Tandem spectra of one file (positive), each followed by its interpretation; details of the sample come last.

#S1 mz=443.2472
# dominant (over 70%)
73.029 [C3H5O2+],89.060 [C4H9O2+]
# major (30 to 70%)
133.086 [C6H13O3+]
# minor (10 to 30%)
232.929,250.939
# trace (up to 10%)
367.306,413.401
Interpretation: Tentative composition C19H39O11+. Estimated probability 0.55. Retention 8.1 min.
Possible structures for C19H38O11 [M+H]+ (probability): O=COCCOCCOCCOCCOCCOCCOCCOCCOCCO (in silico) 0.14; other 0.86

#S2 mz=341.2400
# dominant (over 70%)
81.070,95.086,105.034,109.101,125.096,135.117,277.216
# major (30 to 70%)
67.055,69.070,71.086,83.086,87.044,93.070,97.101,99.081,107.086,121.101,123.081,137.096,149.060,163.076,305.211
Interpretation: By mass alone: 137.096 C9H13O+, 135.117 C10H15+, 121.101 C9H13+, 109.101 C8H13+, 107.086 C8H11+, 97.101 C7H13+, 95.086 C7H11+, 93.070 C7H9+, 87.044 C4H7O2+, 83.086 C6H11+, 81.070 C6H9+, 71.086 C5H11+, 69.070 C5H9+, 67.055 C5H7+. Retention 3.7 min.

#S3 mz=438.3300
# dominant (over 70%)
110.071 [C5H8N3+],156.077 [C6H10N3O2+]
# major (30 to 70%)
420.323 [C24H42N3O3+]
# minor (10 to 30%)
67.055 [C5H7+],69.070 [C5H9+],81.070 [C6H9+],83.086 [C6H11+],89.060,93.070 [C7H9+],95.086 [C7H11+],97.101 [C7H13+],107.086 [C8H11+],109.101 [C8H13+],119.086 [C9H11+],121.101 [C9H13+],125.096 [C8H13O+],133.101 [C10H13+],163.076 [C10H11O2+],189.113 [C9H17O4+],233.078,438.336 [precursor]
# trace (up to 10%)
55.055 [C4H7+]
Interpretation: Tentative composition C24H44N3O4+. This scan alone may not settle the call. Estimated probability 0.64. Retention 3.4 min.

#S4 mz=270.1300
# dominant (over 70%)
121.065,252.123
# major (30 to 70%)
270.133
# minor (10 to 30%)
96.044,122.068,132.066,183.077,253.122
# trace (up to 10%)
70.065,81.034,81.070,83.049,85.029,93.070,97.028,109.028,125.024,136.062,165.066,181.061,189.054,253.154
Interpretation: Tentative composition C11H21NNaO5+. This ion alone may not settle the call. Retention 0.4 min.

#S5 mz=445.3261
# dominant (over 70%)
129.066 [C5H9N2O2+],130.050 [C5H8NO3+]
# major (30 to 70%)
59.050 [C3H7O+],99.044 [C5H7O2+],107.086 [C8H11+],125.096 [C8H13O+],143.107 [C8H15O2+],147.076 [C5H11N2O3+]
# minor (10 to 30%)
71.049 [C4H7O+],81.070 [C6H9+],83.049 [C5H7O+],84.045 [C4H6NO+],85.065 [C5H9O+],93.070 [C7H9+],95.086 [C7H11+],97.101 [C7H13+],109.065 [C7H9O+],109.101 [C8H13+],119.086 [C9H11+],123.081 [C8H11O+],133.101 [C10H13+],149.097 [C10H13O+]
Interpretation: Likely formula C23H44N2O6 ([M+H]+, ion C23H45N2O6+). Class: Carboxylic acids and derivatives. This scan alone may not settle the call. Estimated probability 0.85. Retention 3.0 min.

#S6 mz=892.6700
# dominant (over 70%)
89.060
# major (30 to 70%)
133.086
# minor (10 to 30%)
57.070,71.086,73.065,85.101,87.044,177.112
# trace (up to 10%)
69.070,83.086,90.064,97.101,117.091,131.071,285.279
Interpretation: By mass alone: 89.060 C4H9O2+, 87.044 C4H7O2+, 85.101 C6H13+, 83.086 C6H11+, 73.065 C4H9O+, 71.086 C5H11+, 69.070 C5H9+, 57.070 C4H9+. Often a marker: 89.060 (polyethylene glycol unit); isomers are possible. Retention 5.0 min.

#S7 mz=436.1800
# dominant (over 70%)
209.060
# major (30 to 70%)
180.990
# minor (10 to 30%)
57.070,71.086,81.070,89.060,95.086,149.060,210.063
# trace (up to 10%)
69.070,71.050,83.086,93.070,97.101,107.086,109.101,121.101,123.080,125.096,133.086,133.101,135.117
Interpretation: By mass alone: 135.117 C10H15+, 133.101 C10H13+, 121.101 C9H13+, 109.101 C8H13+, 107.086 C8H11+, 97.101 C7H13+, 95.086 C7H11+, 93.070 C7H9+, 89.060 C4H9O2+, 83.086 C6H11+, 81.070 C6H9+, 71.086 C5H11+, 71.050 C4H7O+, 69.070 C5H9+, 57.070 C4H9+. Retention 4.1 min.

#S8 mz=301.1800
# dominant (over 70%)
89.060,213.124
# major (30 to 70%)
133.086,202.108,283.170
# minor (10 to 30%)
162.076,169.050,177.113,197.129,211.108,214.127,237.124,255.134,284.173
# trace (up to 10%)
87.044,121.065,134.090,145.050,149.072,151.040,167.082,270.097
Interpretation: Neutral losses: H2O to 283.170. By mass alone: 89.060 C4H9O2+, 87.044 C4H7O2+. Often a marker: 89.060 (polyethylene glycol unit); isomers are possible. Retention 0.6 min.

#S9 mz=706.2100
# dominant (over 70%)
139.039 [C7H7O3+]
# minor (10 to 30%)
283.060 [C16H11O5+],287.054 [C15H11O6+],301.071 [C16H13O6+],421.091 [C23H17O8+]
# trace (up to 10%)
85.042,96.044,123.044 [C7H7O2+],137.035,140.042,151.039 [C8H7O3+],163.039 [C9H7O3+],179.034 [C9H7O4+],187.918,245.044,259.060 [C14H11O5+],269.046,271.059,284.063,299.054,439.103
Interpretation: Tentative composition C36H36NO14+. Estimated probability 0.51. Retention 1.6 min.

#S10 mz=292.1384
# dominant (over 70%)
103.039 [C4H7O3+],131.071 [C6H11O3+]
# minor (10 to 30%)
85.029 [C4H5O2+],113.060 [C6H9O2+],116.071 [C5H10NO2+],118.086 [C5H12NO2+],246.134 [C11H20NO5+],259.166
# trace (up to 10%)
70.066 [C4H8N+],88.076 [C4H10NO+],101.060 [C5H9O2+],121.028 [C7H5O2+],121.065 [C8H9O+],126.091 [C7H12NO+],132.074,140.107 [C8H14NO+],163.035,171.113,177.043,229.026,247.050,274.130 [C12H20NO6+]
Interpretation: Tentative composition C12H22NO7+. This scan alone may not settle the call. Estimated probability 0.75. Retention 0.6 min.

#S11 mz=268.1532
# dominant (over 70%)
121.065 [C8H9O+],250.144 [C14H20NO3+]
# major (30 to 70%)
59.050 [C3H7O+],73.029 [C3H5O2+],89.060,133.086,150.092 [C9H12NO+],268.155 [precursor]
# minor (10 to 30%)
81.070 [C6H9+],177.008,251.147
# trace (up to 10%)
55.055 [C4H7+],71.049 [C4H7O+],87.044 [C4H7O2+],95.086 [C7H11+],99.044 [C5H7O2+],122.069,130.087 [C6H12NO2+],136.062,151.095,167.071 [C9H11O3+],251.204
Interpretation: Tentative composition C14H22NO4+. Estimated probability 0.66. Retention 0.7 min.

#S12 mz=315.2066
# dominant (over 70%)
315.206 [precursor]
# major (30 to 70%)
149.060 [C9H9O2+]
# minor (10 to 30%)
105.070 [C8H9+],159.117 [C12H15+],297.195 [C19H25N2O+],297.221
# trace (up to 10%)
81.070 [C6H9+],85.065 [C5H9O+],95.086 [C7H11+],105.034 [C7H5O+],107.086 [C8H11+],111.080 [C7H11O+],133.101 [C10H13+],145.101 [C11H13+],147.117 [C11H15+],150.063,157.101 [C12H13+],209.133 [C16H17+],223.149 [C17H19+],279.161 [C19H21NO+•],279.211,298.225
Interpretation: Tentative composition C19H27N2O2+. Estimated probability 0.57. Retention 2.6 min.
Possible structures for C19H26N2O2 [M+H]+ (probability): CC12CCC3C(CCC4c5nonc5CCC43C)C1CCC2=O 0.15; other 0.85

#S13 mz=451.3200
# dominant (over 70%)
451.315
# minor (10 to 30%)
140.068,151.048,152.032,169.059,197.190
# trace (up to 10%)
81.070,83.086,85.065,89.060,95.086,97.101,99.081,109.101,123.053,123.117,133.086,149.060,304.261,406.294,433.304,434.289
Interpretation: By mass alone: 123.117 C9H15+, 109.101 C8H13+, 97.101 C7H13+, 95.086 C7H11+, 89.060 C4H9O2+, 83.086 C6H11+, 81.070 C6H9+. Often a marker: 89.060 (polyethylene glycol unit); isomers are possible. Retention 3.8 min.

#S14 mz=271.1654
# dominant (over 70%)
87.044 [C4H7O2+]
# major (30 to 70%)
103.039 [C4H7O3+],271.165 [precursor]
# minor (10 to 30%)
84.960,89.060 [C4H9O2+],131.070 [C6H11O3+],192.911,219.123,235.118,235.144 [C13H19N2O2+]
# trace (up to 10%)
59.050 [C3H7O+],109.102,133.086 [C6H13O3+],174.900,201.044,210.922,220.905,223.144,236.121,237.133,248.900,253.155 [C13H21N2O3+]
Interpretation: Tentative composition C13H23N2O4+. This ion alone may not settle the call. Estimated probability 0.73. Retention 0.9 min.

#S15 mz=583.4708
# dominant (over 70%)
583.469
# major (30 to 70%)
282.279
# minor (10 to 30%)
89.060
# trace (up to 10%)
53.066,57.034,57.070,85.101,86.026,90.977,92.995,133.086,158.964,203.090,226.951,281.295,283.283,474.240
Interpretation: Tentative composition C36H64NaO4+. This scan alone may not settle the call. Retention 6.8 min.

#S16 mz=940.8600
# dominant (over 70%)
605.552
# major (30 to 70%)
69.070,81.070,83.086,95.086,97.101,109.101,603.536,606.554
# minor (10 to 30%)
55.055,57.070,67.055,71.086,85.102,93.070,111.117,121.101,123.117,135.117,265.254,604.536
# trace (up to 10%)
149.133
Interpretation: By mass alone: 149.133 C11H17+, 135.117 C10H15+, 123.117 C9H15+, 121.101 C9H13+, 111.117 C8H15+, 109.101 C8H13+, 97.101 C7H13+, 95.086 C7H11+, 93.070 C7H9+, 85.102 C6H13+, 83.086 C6H11+, 81.070 C6H9+, 71.086 C5H11+, 69.070 C5H9+, 67.055 C5H7+, 57.070 C4H9+, 55.055 C4H7+. Retention 5.8 min.

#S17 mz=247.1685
# dominant (over 70%)
124.087,131.086 [C10H11+],191.107 [C12H15O2+]
# major (30 to 70%)
159.081 [C11H11O+],247.169 [precursor]
# minor (10 to 30%)
105.034 [C7H5O+],105.070 [C8H9+],121.029 [C7H5O2+],132.089,145.101 [C11H13+],149.060 [C9H9O2+],163.076 [C10H11O2+],187.148 [C14H19+],192.110
# trace (up to 10%)
69.070 [C5H9+],91.054 [C7H7+],93.070 [C7H9+],109.102 [C8H13+],119.086 [C9H11+],125.091,160.084,215.144 [C15H19O+]
Interpretation: Ion formula C16H23O2+; adduct and structure open. Estimated probability 1.00. Retention 3.4 min.

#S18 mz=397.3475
# dominant (over 70%)
397.347 [precursor]
# minor (10 to 30%)
81.070 [C6H9+],95.086 [C7H11+]
# trace (up to 10%)
57.070 [C4H9+],69.070 [C5H9+],71.086 [C5H11+],83.086 [C6H11+],97.065 [C6H9O+],97.101 [C7H13+],107.086 [C8H11+],109.101 [C8H13+],121.101 [C9H13+],133.101 [C10H13+],135.117 [C10H15+],159.117 [C12H15+],161.096 [C11H13O+],162.998,163.112 [C11H15O+],163.148 [C12H19+],175.111 [C12H15O+],177.164 [C13H21+],261.258 [C19H33+]
Interpretation: Likely formula C28H44O ([M+H]+, ion C28H45O+). Estimated probability 0.72. Retention 6.5 min.
Possible structures for C28H44O [M+H]+ (probability): campesta-3,5-dien-7-one, CC(C)C(C)CCC(C)C1CCC2C3C(=O)C=C4C=CCCC4(C)C3CCC12C 0.10; other 0.90

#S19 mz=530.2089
# dominant (over 70%)
138.055 [C7H8NO2+],204.087 [C8H14NO5+]
# major (30 to 70%)
126.055 [C6H8NO2+],168.066 [C8H10NO3+]
# minor (10 to 30%)
75.044 [C3H7O2+],186.076 [C8H12NO4+],222.098 [C8H16NO6+]
# trace (up to 10%)
52.918,205.091,348.164 [C15H26NO8+],366.141 [C14H24NO10+],405.458
Interpretation: [M+H]+ of C20H35NO15; a weak lead is globo-H, CC(=O)NC1C(O)OC(CO)C(O)C1OC1OC(CO)C(O)C(O)C1OC1OC(C)C(O)C(O)C1O or something close to it. Estimated probability 0.51. Retention 0.4 min.
Possible structures for C20H35NO15 [M+H]+ (probability): Glycan Le-X Trisaccharide, CC(=O)NC1C(O)OC(CO)C(OC2OC(CO)C(O)C(O)C2O)C1OC1OC(C)C(O)C(O)C1O 0.10; globo-H, CC(=O)NC1C(O)OC(CO)C(O)C1OC1OC(CO)C(O)C(O)C1OC1OC(C)C(O)C(O)C1O 0.07; Lewis X Trisaccharide, CC(=O)NC(C=O)C(OC1OC(C)C(O)C(O)C1O)C(OC1OC(CO)C(O)C(O)C1O)C(O)CO 0.05; Glycan Le-A Trisaccharide, CC(=O)NC1C(O)OC(CO)C(OC2OC(C)C(O)C(O)C2O)C1OC1OC(CO)C(O)C(O)C1O 0.04; CC(=O)NC(C=O)C(OC1OC(CO)C(O)C(O)C1O)C(OC1OC(C)C(O)C(O)C1O)C(O)CO 0.03; other 0.71

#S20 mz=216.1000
# dominant (over 70%)
121.065 [C8H9O+]
# minor (10 to 30%)
96.044 [C5H6NO+],216.103 [precursor]
# trace (up to 10%)
81.070,85.029,93.070 [C7H9+],95.049 [C6H7O+],99.044,109.065,111.044,122.068,139.075,153.091,155.070,157.027,173.081,181.086,199.097
Interpretation: Likely formula C13H13NO2 ([M+H]+, ion C13H14NO2+). Estimated probability 0.79. Retention 0.7 min.

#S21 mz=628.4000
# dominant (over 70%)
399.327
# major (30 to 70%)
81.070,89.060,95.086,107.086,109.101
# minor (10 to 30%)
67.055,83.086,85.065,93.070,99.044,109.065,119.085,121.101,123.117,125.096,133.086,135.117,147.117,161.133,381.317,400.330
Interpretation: By mass alone: 161.133 C12H17+, 147.117 C11H15+, 135.117 C10H15+, 123.117 C9H15+, 121.101 C9H13+, 119.085 C9H11+, 109.101 C8H13+, 107.086 C8H11+, 95.086 C7H11+, 93.070 C7H9+, 89.060 C4H9O2+, 83.086 C6H11+, 81.070 C6H9+, 67.055 C5H7+. Often a marker: 89.060 (polyethylene glycol unit); isomers are possible. Retention 3.5 min.

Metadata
Species: Homo sapiens
MS platform: Q Exactive
Method: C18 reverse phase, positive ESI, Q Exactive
Material: feces
Time: day 6
Extract: ethanol-water (9:1)
Tags: SEED, untargeted metabolomics, fecal
